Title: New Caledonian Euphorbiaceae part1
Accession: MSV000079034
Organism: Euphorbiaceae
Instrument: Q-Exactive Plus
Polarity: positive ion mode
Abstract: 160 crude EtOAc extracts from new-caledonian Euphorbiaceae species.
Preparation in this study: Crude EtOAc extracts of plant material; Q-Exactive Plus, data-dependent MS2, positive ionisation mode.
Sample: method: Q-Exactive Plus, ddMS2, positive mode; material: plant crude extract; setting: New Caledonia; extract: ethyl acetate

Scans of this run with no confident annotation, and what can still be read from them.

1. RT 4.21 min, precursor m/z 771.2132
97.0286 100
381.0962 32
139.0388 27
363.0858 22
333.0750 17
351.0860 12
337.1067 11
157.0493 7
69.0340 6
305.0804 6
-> Small ions: 139.0388 C7H7O3+, 97.0286 C5H5O2+, 69.0340 C4H5O+. No formula scored well. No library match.

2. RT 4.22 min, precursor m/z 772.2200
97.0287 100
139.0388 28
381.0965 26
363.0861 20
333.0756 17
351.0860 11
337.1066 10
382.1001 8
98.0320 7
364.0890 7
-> Small ions: 139.0388 C7H7O3+, 97.0287 C5H5O2+. No formula scored well. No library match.

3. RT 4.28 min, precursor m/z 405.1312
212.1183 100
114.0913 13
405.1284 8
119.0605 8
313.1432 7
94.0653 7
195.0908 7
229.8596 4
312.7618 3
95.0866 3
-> Small ions: 119.0605 C7H7N2+, 114.0913 C6H12NO+, 94.0653 C6H8N+. No formula scored well. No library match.

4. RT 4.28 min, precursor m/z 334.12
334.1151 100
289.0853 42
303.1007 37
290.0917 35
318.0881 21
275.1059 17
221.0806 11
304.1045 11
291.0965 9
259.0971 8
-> No formula scored well. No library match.

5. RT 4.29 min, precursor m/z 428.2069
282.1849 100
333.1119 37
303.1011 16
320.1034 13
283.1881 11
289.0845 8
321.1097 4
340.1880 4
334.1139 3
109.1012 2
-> No formula scored well. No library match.

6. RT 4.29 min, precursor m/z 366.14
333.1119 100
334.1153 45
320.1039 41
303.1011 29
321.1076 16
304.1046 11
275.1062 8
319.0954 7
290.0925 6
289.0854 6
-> Ion formula probably C22H21O5+. The selected precursor is its M+1 isotope peak.

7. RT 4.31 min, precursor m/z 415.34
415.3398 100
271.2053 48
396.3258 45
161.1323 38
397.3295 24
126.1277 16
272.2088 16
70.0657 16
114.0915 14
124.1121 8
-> C27H44NO2+; most likely C27H43NO2 as [M+H]+. No structure assigned. Class: Steroids and steroid derivatives. The selected precursor is its M+1 isotope peak.

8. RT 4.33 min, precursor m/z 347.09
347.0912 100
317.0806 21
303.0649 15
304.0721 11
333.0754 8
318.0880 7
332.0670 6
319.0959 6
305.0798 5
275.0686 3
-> No formula scored well. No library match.
